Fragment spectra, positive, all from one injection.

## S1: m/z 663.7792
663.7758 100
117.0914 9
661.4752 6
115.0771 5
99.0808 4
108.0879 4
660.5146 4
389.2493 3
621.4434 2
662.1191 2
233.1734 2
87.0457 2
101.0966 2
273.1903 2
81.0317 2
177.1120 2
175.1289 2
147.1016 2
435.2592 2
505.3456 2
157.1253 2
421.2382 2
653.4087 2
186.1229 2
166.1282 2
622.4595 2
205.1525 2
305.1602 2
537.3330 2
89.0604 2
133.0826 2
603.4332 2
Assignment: Low-mass fragments fit 147.1016 C7H15O3+, 117.0914 C6H13O2+, 101.0966 C6H13O+, 99.0808 C6H11O+. Eluted at 8.6 min.

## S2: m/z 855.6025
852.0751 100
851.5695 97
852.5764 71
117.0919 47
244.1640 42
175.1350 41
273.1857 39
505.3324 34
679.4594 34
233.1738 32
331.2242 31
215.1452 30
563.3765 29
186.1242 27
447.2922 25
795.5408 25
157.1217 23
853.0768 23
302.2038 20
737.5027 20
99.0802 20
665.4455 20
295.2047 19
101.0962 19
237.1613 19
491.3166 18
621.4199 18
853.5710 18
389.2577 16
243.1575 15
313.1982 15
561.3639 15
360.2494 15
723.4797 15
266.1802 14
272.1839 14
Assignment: Low-mass fragments fit 101.0962 C6H13O+, 99.0802 C6H11O+. Eluted at 8.5 min.

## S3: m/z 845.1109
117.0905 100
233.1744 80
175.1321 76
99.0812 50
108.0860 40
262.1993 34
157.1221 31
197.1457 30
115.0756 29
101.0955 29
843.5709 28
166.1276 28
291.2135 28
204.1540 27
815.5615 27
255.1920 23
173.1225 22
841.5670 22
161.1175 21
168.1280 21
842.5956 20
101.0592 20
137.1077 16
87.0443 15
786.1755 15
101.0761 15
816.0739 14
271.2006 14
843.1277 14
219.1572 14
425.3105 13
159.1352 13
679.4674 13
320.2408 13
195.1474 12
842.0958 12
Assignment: Low-mass fragments fit 161.1175 C8H17O3+, 157.1221 C9H17O2+, 137.1077 C8H13N2+, 115.0756 C6H11O2+, 87.0443 C4H7O2+. Eluted at 8.5 min.

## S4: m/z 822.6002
233.1754 100 C12H25O4+
175.1324 97 C9H19O3+
117.0907 88 C6H13O2+
108.0866 59
291.2153 56 C15H31O5+
115.0753 47 C6H11O2+
137.1073 41
204.1538 41
262.1966 41
166.1289 39
87.0431 37 C4H7O2+
157.1227 33 C9H17O2+
195.1497 32
819.6161 28
99.0798 25 C6H11O+
349.2607 23 C21H35NO3+•
101.0961 21 C6H13O+
820.6182 20
407.3060 18
159.1365 16
176.1375 15
309.2256 13
425.3117 13
367.2672 13
320.2380 12 C23H30N+
483.3513 12
292.2229 11
291.7196 10
224.1705 10
820.5566 10
820.2158 10
541.3919 10
234.1762 9
349.7572 9
820.8865 9
215.1664 8
Assignment: Tentative composition C47H85NO8P+. Eluted at 8.6 min.

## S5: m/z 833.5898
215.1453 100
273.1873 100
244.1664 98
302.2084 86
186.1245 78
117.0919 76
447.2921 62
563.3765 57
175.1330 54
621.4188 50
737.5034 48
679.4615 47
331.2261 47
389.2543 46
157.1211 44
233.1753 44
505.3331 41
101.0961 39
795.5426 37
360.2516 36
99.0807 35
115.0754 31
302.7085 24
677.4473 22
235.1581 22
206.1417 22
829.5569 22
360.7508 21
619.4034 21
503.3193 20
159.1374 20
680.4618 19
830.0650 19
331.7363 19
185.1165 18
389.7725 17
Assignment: Low-mass fragments fit 115.0754 C6H11O2+, 101.0961 C6H13O+, 99.0807 C6H11O+. Eluted at 8.6 min.

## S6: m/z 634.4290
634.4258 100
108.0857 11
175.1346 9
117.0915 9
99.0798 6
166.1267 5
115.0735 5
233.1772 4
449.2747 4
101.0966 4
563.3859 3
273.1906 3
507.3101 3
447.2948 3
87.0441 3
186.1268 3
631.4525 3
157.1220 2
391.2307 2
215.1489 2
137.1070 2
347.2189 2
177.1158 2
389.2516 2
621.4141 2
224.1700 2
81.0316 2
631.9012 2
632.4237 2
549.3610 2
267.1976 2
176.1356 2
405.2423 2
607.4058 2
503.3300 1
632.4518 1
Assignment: Low-mass fragments fit 157.1220 C9H17O2+, 137.1070 C8H13N2+, 117.0915 C6H13O2+, 101.0966 C6H13O+, 87.0441 C4H7O2+. Eluted at 8.6 min.

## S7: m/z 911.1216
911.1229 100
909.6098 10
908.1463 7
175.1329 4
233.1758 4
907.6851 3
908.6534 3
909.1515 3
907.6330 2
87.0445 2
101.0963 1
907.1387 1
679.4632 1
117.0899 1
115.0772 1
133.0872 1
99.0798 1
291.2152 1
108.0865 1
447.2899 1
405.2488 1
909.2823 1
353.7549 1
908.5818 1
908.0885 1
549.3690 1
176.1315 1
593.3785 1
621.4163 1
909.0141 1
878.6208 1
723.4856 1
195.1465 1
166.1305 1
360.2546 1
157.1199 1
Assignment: Low-mass fragments fit 101.0963 C6H13O+, 87.0445 C4H7O2+. Eluted at 8.5 min.

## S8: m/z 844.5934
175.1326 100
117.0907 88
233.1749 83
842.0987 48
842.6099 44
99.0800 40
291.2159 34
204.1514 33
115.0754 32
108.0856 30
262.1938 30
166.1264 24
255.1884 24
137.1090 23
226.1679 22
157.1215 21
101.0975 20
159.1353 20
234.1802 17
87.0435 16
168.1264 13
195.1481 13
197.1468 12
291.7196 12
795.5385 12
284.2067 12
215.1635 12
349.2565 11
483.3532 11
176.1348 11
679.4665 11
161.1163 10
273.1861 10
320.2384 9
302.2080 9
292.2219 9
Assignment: Low-mass fragments fit 117.0907 C6H13O2+, 115.0754 C6H11O2+, 87.0435 C4H7O2+. Eluted at 8.6 min.

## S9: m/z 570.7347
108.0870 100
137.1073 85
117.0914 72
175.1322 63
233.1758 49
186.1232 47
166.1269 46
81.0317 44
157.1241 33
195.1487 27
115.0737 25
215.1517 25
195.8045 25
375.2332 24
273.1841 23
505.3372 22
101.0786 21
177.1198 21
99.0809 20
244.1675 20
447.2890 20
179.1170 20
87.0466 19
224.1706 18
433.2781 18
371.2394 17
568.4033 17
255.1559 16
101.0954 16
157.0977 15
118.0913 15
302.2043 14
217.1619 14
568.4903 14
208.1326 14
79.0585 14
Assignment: Low-mass fragments fit 137.1073 C8H13N2+, 117.0914 C6H13O2+, 99.0809 C6H11O+. Eluted at 8.6 min.

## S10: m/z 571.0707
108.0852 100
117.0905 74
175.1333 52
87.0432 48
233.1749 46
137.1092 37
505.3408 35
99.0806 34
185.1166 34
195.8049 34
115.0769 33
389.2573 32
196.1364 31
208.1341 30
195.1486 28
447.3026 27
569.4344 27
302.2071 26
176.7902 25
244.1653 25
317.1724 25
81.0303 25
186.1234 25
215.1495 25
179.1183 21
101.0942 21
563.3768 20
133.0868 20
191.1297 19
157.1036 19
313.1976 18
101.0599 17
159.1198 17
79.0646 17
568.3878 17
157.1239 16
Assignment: Low-mass fragments fit 101.0599 C5H9O2+, 99.0806 C6H11O+, 87.0432 C4H7O2+. Eluted at 8.6 min.

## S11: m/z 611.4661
423.3623 100 C30H47O+
424.3660 39
425.3700 6
609.3945 5
609.7344 5
175.1344 5
405.3528 5 C30H45+
285.2209 4 C20H29O+
99.0825 4
161.1324 3
115.0743 3
Assignment: Tentative composition C39H63O5+. A better scan would help confirm this. Eluted at 8.5 min.

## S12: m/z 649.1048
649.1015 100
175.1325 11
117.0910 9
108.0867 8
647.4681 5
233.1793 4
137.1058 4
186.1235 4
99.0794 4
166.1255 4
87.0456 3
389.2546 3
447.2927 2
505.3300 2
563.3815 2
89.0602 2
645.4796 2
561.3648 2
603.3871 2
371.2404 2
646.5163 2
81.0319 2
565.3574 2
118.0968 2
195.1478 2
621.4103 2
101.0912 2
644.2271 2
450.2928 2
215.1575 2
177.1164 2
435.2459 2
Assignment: Low-mass fragments fit 117.0910 C6H13O2+, 89.0602 C4H9O2+. Possible markers: 89.0602 (polyethylene glycol unit). Eluted at 8.6 min.

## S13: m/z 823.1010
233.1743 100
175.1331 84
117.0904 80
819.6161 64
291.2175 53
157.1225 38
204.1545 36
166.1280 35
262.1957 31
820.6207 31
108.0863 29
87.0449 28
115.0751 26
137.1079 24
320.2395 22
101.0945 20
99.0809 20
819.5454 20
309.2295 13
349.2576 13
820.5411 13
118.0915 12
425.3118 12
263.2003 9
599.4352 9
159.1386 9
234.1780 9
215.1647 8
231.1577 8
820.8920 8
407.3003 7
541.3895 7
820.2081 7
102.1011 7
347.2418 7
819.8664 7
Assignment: Low-mass fragments fit 157.1225 C9H17O2+, 115.0751 C6H11O2+, 99.0809 C6H11O+. Eluted at 8.6 min.

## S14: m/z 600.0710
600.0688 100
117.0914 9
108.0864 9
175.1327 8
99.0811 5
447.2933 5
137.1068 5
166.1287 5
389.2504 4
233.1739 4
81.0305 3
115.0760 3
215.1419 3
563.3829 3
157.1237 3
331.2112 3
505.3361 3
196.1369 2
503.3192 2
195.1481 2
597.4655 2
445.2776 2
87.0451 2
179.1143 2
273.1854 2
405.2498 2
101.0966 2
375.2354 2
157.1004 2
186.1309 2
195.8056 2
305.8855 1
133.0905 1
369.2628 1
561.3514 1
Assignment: Low-mass fragments fit 157.1004 C12H13+, 137.1068 C8H13N2+, 117.0914 C6H13O2+, 101.0966 C6H13O+. Eluted at 8.5 min.

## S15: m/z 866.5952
866.5941 100 C48H85NO10P+ precursor
864.1185 4
864.6190 4
117.0910 4 C6H13O2+
175.1324 4 C9H19O3+
233.1746 4 C12H25O4+
863.6403 2
291.2170 2 C15H31O5+
101.0950 2 C6H13O+
115.0748 2 C6H11O2+
99.0810 2 C6H11O+
219.1582 1 C11H23O4+
157.1230 1 C9H17O2+
159.1380 1 C9H19O2+
262.1942 1
204.1523 1
349.2614 1 C21H35NO3+•
255.1872 1
166.1286 1
137.1057 1
87.0442 1 C4H7O2+
108.0851 1
679.4675 1 C39H68O7P+
447.2925 1
856.1064 1
215.1625 1
389.2570 1 C23H35NO4+•
465.3430 1
505.3240 1
795.5394 1 C44H78NO9P+•
147.1008 1 C7H15O3+
248.1812 1
503.3232 1
195.1503 1
367.2772 1
839.5703 1
Assignment: Tentative composition C48H85NO10P+. A better scan would help confirm this. Eluted at 8.6 min.

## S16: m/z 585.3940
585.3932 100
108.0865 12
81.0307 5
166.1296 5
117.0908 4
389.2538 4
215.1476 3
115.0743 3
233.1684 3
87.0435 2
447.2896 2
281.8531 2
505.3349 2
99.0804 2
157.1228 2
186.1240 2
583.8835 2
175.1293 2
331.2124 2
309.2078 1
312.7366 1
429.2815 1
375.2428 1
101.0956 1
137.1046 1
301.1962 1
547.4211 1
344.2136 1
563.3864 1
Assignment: Low-mass fragments fit 117.0908 C6H13O2+, 99.0804 C6H11O+, 87.0435 C4H7O2+. Eluted at 8.6 min.
